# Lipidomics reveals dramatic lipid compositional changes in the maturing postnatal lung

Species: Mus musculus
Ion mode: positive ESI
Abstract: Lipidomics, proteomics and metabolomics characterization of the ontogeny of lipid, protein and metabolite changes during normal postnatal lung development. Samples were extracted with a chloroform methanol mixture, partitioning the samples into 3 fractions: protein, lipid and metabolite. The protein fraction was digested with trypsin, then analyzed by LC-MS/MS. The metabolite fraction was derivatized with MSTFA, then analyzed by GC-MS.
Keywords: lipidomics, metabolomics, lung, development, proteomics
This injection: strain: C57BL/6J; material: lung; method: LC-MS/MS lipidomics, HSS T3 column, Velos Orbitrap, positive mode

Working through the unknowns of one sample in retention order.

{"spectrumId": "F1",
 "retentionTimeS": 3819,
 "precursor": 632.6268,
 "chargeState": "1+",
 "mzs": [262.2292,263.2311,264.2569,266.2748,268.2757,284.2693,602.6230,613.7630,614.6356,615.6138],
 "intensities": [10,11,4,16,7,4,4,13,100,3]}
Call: Ion formula C42H82NO2+; adduct and structure open. This scan alone may not settle the call. Much of the strong signal is not assigned to this ion.

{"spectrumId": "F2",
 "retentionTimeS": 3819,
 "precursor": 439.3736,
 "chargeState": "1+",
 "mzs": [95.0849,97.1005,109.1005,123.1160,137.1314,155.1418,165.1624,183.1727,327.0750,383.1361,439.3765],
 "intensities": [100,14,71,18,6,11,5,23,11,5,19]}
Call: Best ion formula, uncertain: C27H51O4+. Class: Glycerolipids.
Annotated peaks: 95.0849 = C7H11+; 97.1005 = C7H13+; 109.1005 = C8H13+; 123.1160 = C9H15+; 137.1314 = C10H17+; 155.1418 = C10H19O+; 165.1624 = C12H21+; 183.1727 = C12H23O+; 439.3765 = C27H51O4+ precursor

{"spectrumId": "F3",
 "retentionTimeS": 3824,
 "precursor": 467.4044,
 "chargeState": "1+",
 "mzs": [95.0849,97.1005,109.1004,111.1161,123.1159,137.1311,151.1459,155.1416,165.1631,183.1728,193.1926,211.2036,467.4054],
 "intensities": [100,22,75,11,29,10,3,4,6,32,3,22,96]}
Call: Best ion formula, uncertain: C29H55O4+.
Annotated peaks: 95.0849 = C7H11+; 97.1005 = C7H13+; 109.1004 = C8H13+; 111.1161 = C8H15+; 123.1159 = C9H15+; 137.1311 = C10H17+; 165.1631 = C12H21+; 183.1728 = C12H23O+; 211.2036 = C14H27O+; 467.4054 = C29H55O4+ precursor

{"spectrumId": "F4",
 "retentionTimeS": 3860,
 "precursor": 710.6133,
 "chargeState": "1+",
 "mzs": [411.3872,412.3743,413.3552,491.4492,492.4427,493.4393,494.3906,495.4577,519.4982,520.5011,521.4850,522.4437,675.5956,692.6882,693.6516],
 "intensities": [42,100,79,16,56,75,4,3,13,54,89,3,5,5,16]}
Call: Best ion formula, uncertain: C43H82NO6+. The selected precursor is its M+2 isotope peak.

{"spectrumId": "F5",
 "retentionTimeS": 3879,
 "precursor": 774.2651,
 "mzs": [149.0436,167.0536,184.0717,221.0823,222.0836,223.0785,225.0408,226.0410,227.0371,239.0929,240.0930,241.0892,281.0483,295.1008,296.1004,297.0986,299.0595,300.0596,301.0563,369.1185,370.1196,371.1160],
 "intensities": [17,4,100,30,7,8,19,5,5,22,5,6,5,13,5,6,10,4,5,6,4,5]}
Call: Likely siloxane background ion.

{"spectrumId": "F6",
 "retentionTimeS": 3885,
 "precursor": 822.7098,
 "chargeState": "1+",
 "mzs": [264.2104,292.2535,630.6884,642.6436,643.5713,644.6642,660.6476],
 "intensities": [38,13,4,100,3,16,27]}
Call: Ion formula C50H96NO7+; adduct and structure open. This scan alone may not settle the call.

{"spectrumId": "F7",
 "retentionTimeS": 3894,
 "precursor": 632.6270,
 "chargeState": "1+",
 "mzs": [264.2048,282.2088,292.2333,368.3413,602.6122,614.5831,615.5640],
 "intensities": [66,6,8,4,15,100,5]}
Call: Ion formula C42H82NO2+; adduct and structure open. This scan alone may not settle the call. Much of the strong signal is not assigned to this ion.

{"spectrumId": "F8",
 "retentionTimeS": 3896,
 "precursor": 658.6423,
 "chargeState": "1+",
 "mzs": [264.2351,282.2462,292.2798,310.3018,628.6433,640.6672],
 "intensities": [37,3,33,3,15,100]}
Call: Ion formula C44H84NO2+; adduct and structure open. This scan alone may not settle the call. Much of the strong signal is not assigned to this ion.

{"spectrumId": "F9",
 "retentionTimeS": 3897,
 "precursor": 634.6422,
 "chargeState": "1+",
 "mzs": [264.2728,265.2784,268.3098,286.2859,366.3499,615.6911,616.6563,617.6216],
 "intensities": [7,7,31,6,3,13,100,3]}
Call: Ion formula C42H84NO2+; adduct and structure open. This scan alone may not settle the call. Much of the strong signal is not assigned to this ion.

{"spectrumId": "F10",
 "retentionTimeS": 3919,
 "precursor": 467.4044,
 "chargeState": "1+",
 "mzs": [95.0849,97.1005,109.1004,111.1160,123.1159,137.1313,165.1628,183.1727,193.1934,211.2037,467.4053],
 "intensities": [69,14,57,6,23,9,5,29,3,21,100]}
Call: Best ion formula, uncertain: C29H55O4+.
Annotated peaks: 95.0849 = C7H11+; 97.1005 = C7H13+; 109.1004 = C8H13+; 111.1160 = C8H15+; 123.1159 = C9H15+; 137.1313 = C10H17+; 165.1628 = C12H21+; 183.1727 = C12H23O+; 193.1934 = C14H25+; 211.2037 = C14H27O+; 467.4053 = C29H55O4+ precursor

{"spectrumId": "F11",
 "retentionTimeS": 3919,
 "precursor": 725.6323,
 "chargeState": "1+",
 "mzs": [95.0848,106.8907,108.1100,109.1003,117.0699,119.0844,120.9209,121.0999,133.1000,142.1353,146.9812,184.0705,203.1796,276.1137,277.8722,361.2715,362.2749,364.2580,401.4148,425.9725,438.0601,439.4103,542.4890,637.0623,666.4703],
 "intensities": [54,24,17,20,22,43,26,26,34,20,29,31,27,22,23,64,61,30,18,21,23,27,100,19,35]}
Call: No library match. No formula scored well. Fragments with one fitting formula: 133.1000 C10H13+, 121.0999 C9H13+, 119.0844 C9H11+, 109.1003 C8H13+, 95.0848 C7H11+.

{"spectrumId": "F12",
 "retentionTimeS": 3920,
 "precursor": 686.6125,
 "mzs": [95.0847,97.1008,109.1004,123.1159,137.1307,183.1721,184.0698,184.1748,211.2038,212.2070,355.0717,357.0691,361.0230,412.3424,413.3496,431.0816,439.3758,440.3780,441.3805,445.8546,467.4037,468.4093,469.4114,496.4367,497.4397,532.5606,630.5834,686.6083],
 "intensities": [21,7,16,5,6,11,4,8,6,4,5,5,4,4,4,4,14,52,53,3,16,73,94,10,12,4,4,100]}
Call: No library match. No formula scored well. Fragments with one fitting formula: 109.1004 C8H13+, 97.1008 C7H13+, 95.0847 C7H11+.

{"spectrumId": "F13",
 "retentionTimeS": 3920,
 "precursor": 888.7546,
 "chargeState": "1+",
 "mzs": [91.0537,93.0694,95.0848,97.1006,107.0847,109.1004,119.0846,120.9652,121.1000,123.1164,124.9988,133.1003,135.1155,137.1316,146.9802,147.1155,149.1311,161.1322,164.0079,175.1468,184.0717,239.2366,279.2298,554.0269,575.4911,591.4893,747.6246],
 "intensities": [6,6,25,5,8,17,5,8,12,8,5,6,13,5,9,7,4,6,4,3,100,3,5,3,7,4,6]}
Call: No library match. No formula scored well. Fragments with one fitting formula: 161.1322 C12H17+, 147.1155 C11H15+, 135.1155 C10H15+, 133.1003 C10H13+, 123.1164 C9H15+, 121.1000 C9H13+, 119.0846 C9H11+, 109.1004 C8H13+, 107.0847 C8H11+, 95.0848 C7H11+, 93.0694 C7H9+, 91.0537 C7H7+.

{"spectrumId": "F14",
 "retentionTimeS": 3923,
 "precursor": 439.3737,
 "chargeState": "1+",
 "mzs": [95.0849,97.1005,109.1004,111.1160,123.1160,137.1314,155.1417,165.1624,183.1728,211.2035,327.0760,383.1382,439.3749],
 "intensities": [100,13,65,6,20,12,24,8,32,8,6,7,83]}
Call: Best ion formula, uncertain: C27H51O4+. Class: Glycerolipids. May be an in-source fragment.
Annotated peaks: 95.0849 = C7H11+; 97.1005 = C7H13+; 109.1004 = C8H13+; 111.1160 = C8H15+; 123.1160 = C9H15+; 137.1314 = C10H17+; 155.1417 = C10H19O+; 165.1624 = C12H21+; 183.1728 = C12H23O+; 211.2035 = C14H27O+; 439.3749 = C27H51O4+ precursor

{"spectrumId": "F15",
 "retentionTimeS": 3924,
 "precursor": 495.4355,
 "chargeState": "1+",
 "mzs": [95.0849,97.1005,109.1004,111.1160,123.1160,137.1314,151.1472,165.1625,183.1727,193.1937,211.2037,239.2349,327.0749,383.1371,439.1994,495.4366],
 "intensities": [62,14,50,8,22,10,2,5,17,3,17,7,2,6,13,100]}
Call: Best ion formula, uncertain: C31H59O4+.
Annotated peaks: 95.0849 = C7H11+; 97.1005 = C7H13+; 109.1004 = C8H13+; 111.1160 = C8H15+; 123.1160 = C9H15+; 137.1314 = C10H17+; 165.1625 = C12H21+; 183.1727 = C12H23O+; 193.1937 = C14H25+; 211.2037 = C14H27O+; 239.2349 = C16H31O+; 495.4366 = C31H59O4+ precursor

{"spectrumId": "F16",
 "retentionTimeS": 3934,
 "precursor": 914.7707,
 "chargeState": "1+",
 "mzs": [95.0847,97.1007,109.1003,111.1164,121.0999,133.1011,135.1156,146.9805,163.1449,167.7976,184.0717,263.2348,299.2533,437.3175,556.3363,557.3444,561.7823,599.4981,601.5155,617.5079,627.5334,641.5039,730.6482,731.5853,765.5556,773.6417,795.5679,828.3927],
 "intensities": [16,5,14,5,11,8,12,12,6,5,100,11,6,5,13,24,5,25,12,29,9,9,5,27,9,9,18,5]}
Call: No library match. No formula scored well. Fragments with one fitting formula: 135.1156 C10H15+, 133.1011 C10H13+, 121.0999 C9H13+, 111.1164 C8H15+, 109.1003 C8H13+, 97.1007 C7H13+, 95.0847 C7H11+.

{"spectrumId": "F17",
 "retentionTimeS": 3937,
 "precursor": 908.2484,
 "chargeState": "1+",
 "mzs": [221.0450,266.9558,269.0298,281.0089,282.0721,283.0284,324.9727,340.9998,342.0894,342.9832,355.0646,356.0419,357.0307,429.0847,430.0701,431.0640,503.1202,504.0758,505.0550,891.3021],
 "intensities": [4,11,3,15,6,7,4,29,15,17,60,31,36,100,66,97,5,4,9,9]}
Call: Likely siloxane background ion. This scan alone may not settle the call.

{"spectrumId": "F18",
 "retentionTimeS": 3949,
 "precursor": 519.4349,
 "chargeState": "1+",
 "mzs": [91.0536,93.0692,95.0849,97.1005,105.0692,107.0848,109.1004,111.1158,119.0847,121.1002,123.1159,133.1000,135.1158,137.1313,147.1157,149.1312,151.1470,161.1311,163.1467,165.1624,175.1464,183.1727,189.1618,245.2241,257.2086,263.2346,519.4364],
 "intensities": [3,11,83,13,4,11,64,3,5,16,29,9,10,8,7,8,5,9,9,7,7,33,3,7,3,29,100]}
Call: C33H59O4+; most likely C33H60O5 as [M+H-H2O]+. No structure assigned. Class: Glycerolipids.
Annotated peaks: 93.0692 = C7H9+; 95.0849 = C7H11+; 97.1005 = C7H13+; 105.0692 = C8H9+; 107.0848 = C8H11+; 109.1004 = C8H13+; 119.0847 = C9H11+; 121.1002 = C9H13+; 123.1159 = C9H15+; 133.1000 = C10H13+; 135.1158 = C10H15+; 137.1313 = C10H17+; 147.1157 = C11H15+; 149.1312 = C11H17+; 151.1470 = C11H19+; 161.1311 = C12H17+; 163.1467 = C12H19+; 165.1624 = C12H21+; 175.1464 = C13H19+; 183.1727 = C12H23O+; 245.2241 = C18H29+; 257.2086 = C15H29O3+; 263.2346 = C18H31O+; 519.4364 = C33H59O4+ precursor

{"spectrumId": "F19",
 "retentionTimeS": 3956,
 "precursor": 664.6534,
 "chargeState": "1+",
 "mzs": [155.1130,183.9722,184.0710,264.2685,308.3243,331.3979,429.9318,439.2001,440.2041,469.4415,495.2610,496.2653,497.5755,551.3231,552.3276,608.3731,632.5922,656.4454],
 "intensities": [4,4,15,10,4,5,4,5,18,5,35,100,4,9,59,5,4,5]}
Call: Best ion formula, uncertain: C43H86NO3+. Much of the strong signal is not assigned to this ion.
